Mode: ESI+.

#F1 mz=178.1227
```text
x 58.0656; abundance 18; label C3H8N+
x 73.0288; abundance 5
x 81.0701; abundance 8; label C6H9+
x 91.0543; abundance 11; label C7H7+
x 95.0856; abundance 4; label C7H11+
x 97.0650; abundance 6; label C6H9O+
x 99.0805; abundance 12; label C6H11O+
x 105.0336; abundance 10; label C7H5O+
x 105.0699; abundance 4; label C8H9+
x 118.0462; abundance 6
x 119.0492; abundance 47; label C8H7O+
x 128.9508; abundance 13
x 135.9455; abundance 5
x 136.0733; abundance 7
x 146.9614; abundance 9
x 147.0440; abundance 6
x 149.0122; abundance 4
x 178.1227; abundance 100; label C11H16NO+ (precursor)
```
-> Tentatively trimethyl(phenacyl)azanium, C[N+](C)(C)CC(=O)c1ccccc1 or a related isomer (C11H16NO, [M]+). (p = 0.51). Retention time: 1.1 min.
Candidates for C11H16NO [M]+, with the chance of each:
trimethyl(phenacyl)azanium, C[N+](C)(C)CC(=O)c1ccccc1 0.50
none of these 0.50

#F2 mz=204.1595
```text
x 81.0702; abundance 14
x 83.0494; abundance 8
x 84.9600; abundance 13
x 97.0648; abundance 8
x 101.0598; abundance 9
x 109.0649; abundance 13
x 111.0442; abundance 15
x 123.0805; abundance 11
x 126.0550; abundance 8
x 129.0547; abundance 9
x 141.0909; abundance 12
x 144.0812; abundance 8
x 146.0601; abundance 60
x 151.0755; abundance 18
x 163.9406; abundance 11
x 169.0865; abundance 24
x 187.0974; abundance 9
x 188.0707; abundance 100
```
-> Best ion formula, uncertain: C10H22NO3+. A better scan would help confirm this. Much of the strong signal is not assigned to this ion. Retention time: 1.1 min.

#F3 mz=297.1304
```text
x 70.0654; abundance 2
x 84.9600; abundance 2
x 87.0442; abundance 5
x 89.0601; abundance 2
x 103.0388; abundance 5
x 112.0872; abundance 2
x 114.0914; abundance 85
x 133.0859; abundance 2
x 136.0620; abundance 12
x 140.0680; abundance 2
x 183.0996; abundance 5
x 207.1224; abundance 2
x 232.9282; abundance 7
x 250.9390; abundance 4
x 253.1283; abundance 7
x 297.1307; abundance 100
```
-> Best ion formula, uncertain: C13H22NaO6+. This ion alone may not settle the call. Retention time: 1.1 min.

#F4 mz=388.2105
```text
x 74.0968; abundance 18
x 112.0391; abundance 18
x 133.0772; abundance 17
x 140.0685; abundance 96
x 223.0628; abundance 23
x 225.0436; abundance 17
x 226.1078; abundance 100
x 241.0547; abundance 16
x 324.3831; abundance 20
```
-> Best ion formula, uncertain: C22H30NO5+. A better scan would help confirm this. Much of the strong signal is not assigned to this ion. Retention time: 1.2 min.

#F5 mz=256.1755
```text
x 70.0655; abundance 2
x 84.9598; abundance 4
x 89.0598; abundance 100; label C4H9O2+ from *CCOCCO
x 90.0633; abundance 4
x 99.0441; abundance 3
x 133.0860; abundance 63; label C6H13O3+ from *CCOCCOCCO
x 134.0894; abundance 5
x 151.0966; abundance 6; label C6H15O4+ from *OCCOCCOCCO
x 158.9277; abundance 3
x 177.1124; abundance 9; label C8H17O4+ from *CCOCCOCCOCCO
x 195.1233; abundance 4
x 204.9331; abundance 3
x 221.0807; abundance 3
x 232.9283; abundance 8
x 239.1272; abundance 5
x 239.1488; abundance 68; label C10H23O6+
x 240.1522; abundance 9
x 250.9378; abundance 4
```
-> Likely pentaethylene glycol, OCCOCCOCCOCCOCCO (C10H22O6, [M+NH4]+). (p = 0.89). Retention time: 1.2 min.
Candidates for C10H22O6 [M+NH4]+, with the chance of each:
pentaethylene glycol, OCCOCCOCCOCCOCCO 0.89
none of these 0.11

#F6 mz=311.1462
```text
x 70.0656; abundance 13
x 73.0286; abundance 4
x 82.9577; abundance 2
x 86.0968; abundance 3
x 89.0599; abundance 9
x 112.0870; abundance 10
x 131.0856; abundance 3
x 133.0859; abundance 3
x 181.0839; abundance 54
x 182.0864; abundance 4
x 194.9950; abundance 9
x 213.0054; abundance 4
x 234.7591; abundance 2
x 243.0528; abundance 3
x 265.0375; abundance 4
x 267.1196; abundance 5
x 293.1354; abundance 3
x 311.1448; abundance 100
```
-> Low-mass fragments fit 89.0599 C4H9O2+, 86.0968 C5H12N+, 73.0286 C3H5O2+, 70.0656 C4H8N+. Retention time: 1.3 min.

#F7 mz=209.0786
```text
x 71.0494; abundance 12; label C4H7O+
x 84.9599; abundance 19
x 87.0442; abundance 12; label C4H7O2+
x 93.0699; abundance 6; label C7H9+
x 99.0442; abundance 4; label C5H7O2+
x 105.0335; abundance 4; label C7H5O+
x 107.0855; abundance 5; label C8H11+
x 109.0648; abundance 12; label C7H9O+
x 123.0805; abundance 11; label C8H11O+
x 131.0701; abundance 5; label C6H11O3+
x 143.9970; abundance 7
x 149.0596; abundance 5; label C9H9O2+
x 149.0960; abundance 6
x 151.0755; abundance 17; label C9H11O2+
x 151.1119; abundance 9
x 155.1066; abundance 5
x 184.9694; abundance 4
x 209.0786; abundance 100; label C9H14NaO4+ (precursor)
```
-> Likely formula C9H14O4 ([M+Na]+, ion C9H14NaO4+). This ion alone may not settle the call. (p = 0.79). Retention time: 1.3 min.

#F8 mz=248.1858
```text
x 70.0656; abundance 13
x 85.0649; abundance 54; label C5H9O+
x 107.0858; abundance 19; label C8H11+
x 109.0649; abundance 16; label C7H9O+
x 121.0648; abundance 12; label C8H9O+
x 121.1011; abundance 20; label C9H13+
x 124.0869; abundance 26
x 125.0966; abundance 19; label C8H13O+
x 135.0806; abundance 12; label C9H11O+
x 139.1121; abundance 13; label C9H15O+
x 149.0964; abundance 20; label C10H13O+
x 155.0702; abundance 15
x 161.0965; abundance 18
x 167.1069; abundance 100; label C10H15O2+
x 168.1101; abundance 15
x 185.1175; abundance 25; label C10H17O3+
x 195.1016; abundance 34
x 213.1127; abundance 18
```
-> Likely formula C12H22O4 ([M+NH4]+, ion C12H26NO4+). (p = 0.81). Retention time: 1.3 min.

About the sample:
Organism or sample type: Homo sapiens
Mass spectrometer: Q Exactive
Study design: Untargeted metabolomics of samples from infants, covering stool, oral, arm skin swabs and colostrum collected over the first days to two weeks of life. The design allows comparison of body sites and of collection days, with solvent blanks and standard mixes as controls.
Sample: method: C18 reverse phase, positive ESI, Q Exactive; material: arm skin swab; time: day 4; extract: ethanol-water (9:1)
